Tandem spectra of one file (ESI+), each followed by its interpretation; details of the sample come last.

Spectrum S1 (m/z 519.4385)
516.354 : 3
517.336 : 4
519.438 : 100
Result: Composition C31H60NaO4+; not identified further. Another ion of the same compound would help confirm this. Retention 12.9 min.

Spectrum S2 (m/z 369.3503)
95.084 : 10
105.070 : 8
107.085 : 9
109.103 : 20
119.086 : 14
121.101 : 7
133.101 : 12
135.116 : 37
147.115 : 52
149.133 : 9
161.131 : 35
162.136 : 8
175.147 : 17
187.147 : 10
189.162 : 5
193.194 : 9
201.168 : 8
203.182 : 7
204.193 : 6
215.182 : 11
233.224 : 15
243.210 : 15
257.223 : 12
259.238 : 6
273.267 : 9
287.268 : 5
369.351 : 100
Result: Composition C27H45+; not identified further. A better scan would help confirm this. Retention 13.1 min.

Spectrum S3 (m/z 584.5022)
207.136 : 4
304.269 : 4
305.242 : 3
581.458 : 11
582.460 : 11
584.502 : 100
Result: Composition C36H67NNaO3+; not identified further. Another ion of the same compound would help confirm this. Retention 12.9 min.

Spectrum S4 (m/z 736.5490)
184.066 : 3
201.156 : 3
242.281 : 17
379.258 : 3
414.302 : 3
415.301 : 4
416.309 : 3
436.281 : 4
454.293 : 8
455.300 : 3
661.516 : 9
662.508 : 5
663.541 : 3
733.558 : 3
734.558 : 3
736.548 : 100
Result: Ion formula probably C44H75NNaO6+. A better scan would help confirm this. Retention 13.0 min.

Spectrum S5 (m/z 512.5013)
95.085 : 7 C7H11+
121.100 : 6 C9H13+
135.113 : 15
149.134 : 7
163.145 : 8
167.140 : 4
201.184 : 11 C12H25O2+
219.199 : 6
227.198 : 7
228.227 : 11
247.237 : 13
256.264 : 7 C16H34NO+
265.251 : 27 C18H33O+
266.283 : 10 C18H36N+
284.294 : 12 C18H38NO+
297.278 : 100 C19H37O2+
298.281 : 14
494.493 : 33 C32H64NO2+
495.502 : 11
510.563 : 11
512.501 : 28 C32H66NO3+ precursor
Result: Likely formula C32H65NO3 ([M+H]+, ion C32H66NO3+). A better scan would help confirm this. Retention 13.1 min.

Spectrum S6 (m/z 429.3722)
136.090 : 7
137.095 : 6 C9H13O+
149.093 : 8
159.118 : 5
163.113 : 8
164.083 : 13 C10H12O2+•
165.090 : 100 C10H13O2+
166.093 : 6
173.098 : 6
175.110 : 6
177.091 : 7 C11H13O2+
191.106 : 12 C12H15O2+
201.124 : 5
205.123 : 12
219.134 : 16
427.305 : 7
429.373 : 63 C29H49O2+ precursor
Result: Composition C29H49O2+; not identified further. A better scan would help confirm this. Retention 13.1 min.

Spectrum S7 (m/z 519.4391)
223.167 : 1 C12H24NaO2+
270.316 : 1
299.284 : 1
319.261 : 1 C19H36NaO2+
504.523 : 1
519.439 : 100 C31H60NaO4+ precursor
Result: Likely formula C31H60O4 ([M+Na]+, ion C31H60NaO4+). Likely class: Fatty Acyls. Another ion of the same compound would help confirm this. Retention 13.0 min.

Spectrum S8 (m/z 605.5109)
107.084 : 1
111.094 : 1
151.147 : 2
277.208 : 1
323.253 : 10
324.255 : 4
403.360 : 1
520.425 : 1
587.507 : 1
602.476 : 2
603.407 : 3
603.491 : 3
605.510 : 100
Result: Composition C36H70NaO5+; not identified further. Another ion of the same compound would help confirm this. Retention 13.0 min.

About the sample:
Source: Homo sapiens
Mass spectrometer: maXis
Study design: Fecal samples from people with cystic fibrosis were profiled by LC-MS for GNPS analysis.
Clinical group: cystic fibrosis
Material: feces
Project: CF Fecal study
